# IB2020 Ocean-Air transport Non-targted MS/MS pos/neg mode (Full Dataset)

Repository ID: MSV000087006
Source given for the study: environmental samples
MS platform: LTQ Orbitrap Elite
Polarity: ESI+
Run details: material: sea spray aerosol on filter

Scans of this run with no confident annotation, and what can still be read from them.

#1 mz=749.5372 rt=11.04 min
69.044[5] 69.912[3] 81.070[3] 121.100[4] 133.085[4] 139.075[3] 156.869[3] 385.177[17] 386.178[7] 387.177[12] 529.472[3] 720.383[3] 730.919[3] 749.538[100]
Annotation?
The ion is C38H78NaO12+. Another ion of the same compound would help confirm this.

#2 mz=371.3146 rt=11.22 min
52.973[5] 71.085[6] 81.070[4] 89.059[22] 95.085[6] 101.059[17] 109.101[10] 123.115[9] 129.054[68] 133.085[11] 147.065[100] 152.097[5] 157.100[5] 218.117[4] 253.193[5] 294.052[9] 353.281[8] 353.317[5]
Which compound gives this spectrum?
Likely Di(2-ethylhexyl) adipate, CCCCC(CC)COC(=O)CCCCC(=O)OCC(CC)CCCC (C22H42O4, [M+H]+). Class: Fatty Acyls.
Peaks:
- 157.100: C12H13+
- 147.065: C6H11O4+
- 129.054: C6H9O3+
- 109.101: C8H13+
- 101.059: C5H9O2+
- 95.085: C7H11+
- 81.070: C6H9+
- 71.085: C5H11+
Candidates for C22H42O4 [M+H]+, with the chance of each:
- 0.80 Di(2-ethylhexyl) adipate, CCCCC(CC)COC(=O)CCCCC(=O)OCC(CC)CCCC
- 0.20 something else

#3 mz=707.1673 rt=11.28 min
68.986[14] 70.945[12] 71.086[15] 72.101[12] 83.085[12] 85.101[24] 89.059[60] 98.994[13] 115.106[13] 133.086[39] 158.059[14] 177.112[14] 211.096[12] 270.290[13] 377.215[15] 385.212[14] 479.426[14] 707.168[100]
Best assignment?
By mass alone: 133.086 C6H13O3+, 89.059 C4H9O2+, 85.101 C6H13+, 83.085 C6H11+, 71.086 C5H11+.

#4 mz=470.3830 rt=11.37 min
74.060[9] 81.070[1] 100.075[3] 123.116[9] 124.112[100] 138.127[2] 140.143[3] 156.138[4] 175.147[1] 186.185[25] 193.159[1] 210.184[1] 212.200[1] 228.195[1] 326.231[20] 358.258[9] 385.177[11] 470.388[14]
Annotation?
Ion formula probably C27H52NO5+.
Peaks:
- 470.388: C27H52NO5+ (precursor)
- 358.258: C19H36NO5+
- 326.231: C18H32NO4+
- 186.185: C11H24NO+
- 124.112: C8H14N+
- 123.116: C9H15+
- 74.060: C3H8NO+

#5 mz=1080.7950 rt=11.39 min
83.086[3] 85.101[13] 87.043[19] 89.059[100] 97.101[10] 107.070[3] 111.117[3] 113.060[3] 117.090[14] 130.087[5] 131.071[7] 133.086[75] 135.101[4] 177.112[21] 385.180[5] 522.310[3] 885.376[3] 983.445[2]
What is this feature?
Ion C54H114NO19+, likely [M+NH4]+ of C54H110O19; structure open. Class: Organooxygen compounds.
Peaks:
- 385.180: C26H25O3+
- 177.112: C8H17O4+
- 133.086: C6H13O3+
- 131.071: C6H11O3+
- 117.090: C6H13O2+
- 97.101: C7H13+
- 89.059: C4H9O2+
- 87.043: C4H7O2+
- 85.101: C6H13+
Candidates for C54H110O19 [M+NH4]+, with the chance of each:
- 0.48 CCCCCCCCCCCCCCCCCCOCCOCCOCCOCCOCCOCCOCCOCCOCCOCCOCCOCCOCCOCCOCCOCCOCCOCCO
- 0.52 something else

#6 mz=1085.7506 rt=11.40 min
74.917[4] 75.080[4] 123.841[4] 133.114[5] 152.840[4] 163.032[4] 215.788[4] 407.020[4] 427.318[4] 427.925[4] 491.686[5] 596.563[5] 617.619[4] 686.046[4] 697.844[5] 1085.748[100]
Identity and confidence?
Ion formula probably C54H110NaO19+. Another ion of the same compound would help confirm this.

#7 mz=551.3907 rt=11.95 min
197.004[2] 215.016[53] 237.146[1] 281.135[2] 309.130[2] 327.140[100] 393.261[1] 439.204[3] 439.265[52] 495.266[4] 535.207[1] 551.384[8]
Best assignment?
Ion C30H56NaO7+, likely [M+Na]+ of C30H56O7; structure open.
Peaks:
- 551.384: C30H56NaO7+ (precursor)
- 439.265: C22H40NaO7+
- 327.140: C14H24NaO7+
- 215.016: C6H8NaO7+
Candidates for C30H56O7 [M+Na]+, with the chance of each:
- 0.10 tris(2-ethylhexyl) 2-hydroxypropane-1,2,3-tricarboxylate, CCCCC(CC)COC(=O)CC(O)(CC(=O)OCC(CC)CCCC)C(=O)OCC(CC)CCCC
- 0.07 trioctan-3-yl 2-hydroxypropane-1,2,3-tricarboxylate, CCCCCC(CC)OC(=O)CC(O)(CC(=O)OC(CC)CCCCC)C(=O)OC(CC)CCCCC
- 0.06 CC(C)(C)CC(C)(C)OC(=O)CC(O)(CC(=O)OC(C)(C)CC(C)(C)C)C(=O)OC(C)(C)CC(C)(C)C
- 0.05 trioctan-4-yl 2-hydroxypropane-1,2,3-tricarboxylate, CCCCC(CCC)OC(=O)CC(O)(CC(=O)OC(CCC)CCCC)C(=O)OC(CCC)CCCC
- 0.04 trioctan-2-yl 2-hydroxypropane-1,2,3-tricarboxylate, CCCCCCC(C)OC(=O)CC(O)(CC(=O)OC(C)CCCCCC)C(=O)OC(C)CCCCCC
- 0.68 something else

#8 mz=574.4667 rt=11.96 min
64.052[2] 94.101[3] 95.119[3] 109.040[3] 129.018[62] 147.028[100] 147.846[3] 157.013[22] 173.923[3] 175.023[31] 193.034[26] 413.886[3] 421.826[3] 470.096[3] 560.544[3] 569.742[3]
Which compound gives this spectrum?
Ion formula probably C32H64NO7+.
Peaks:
- 193.034: C6H9O7+
- 175.023: C6H7O6+
- 157.013: C6H5O5+
- 147.028: C5H7O5+
- 129.018: C5H5O4+

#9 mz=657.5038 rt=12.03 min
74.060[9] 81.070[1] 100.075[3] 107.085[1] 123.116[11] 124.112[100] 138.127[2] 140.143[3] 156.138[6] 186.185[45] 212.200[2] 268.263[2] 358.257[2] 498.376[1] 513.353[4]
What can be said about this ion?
Tentative formulas, best first: C36H69N2O8+ (score 0.76, explains 100%). Under C36H69N2O8+: fragments: 513.353 C27H49N2O7+, 186.185 C11H24NO+, 156.138 C9H18NO+, 124.112 C8H14N+, 123.116 C9H15+, 74.060 C3H8NO+.

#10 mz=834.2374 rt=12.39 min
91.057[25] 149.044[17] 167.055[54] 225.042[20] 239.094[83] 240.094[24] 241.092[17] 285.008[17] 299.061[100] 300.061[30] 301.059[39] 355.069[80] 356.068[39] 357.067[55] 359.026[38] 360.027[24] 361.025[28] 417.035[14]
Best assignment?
By mass alone: 149.044 C5H9O5+.

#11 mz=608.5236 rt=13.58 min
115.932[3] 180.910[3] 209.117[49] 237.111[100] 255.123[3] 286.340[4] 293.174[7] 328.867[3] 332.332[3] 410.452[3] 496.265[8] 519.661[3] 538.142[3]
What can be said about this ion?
Ion formula probably C37H70NO5+.
Peaks:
- 293.174: C17H25O4+
- 237.111: C13H17O4+
- 209.117: C12H17O3+
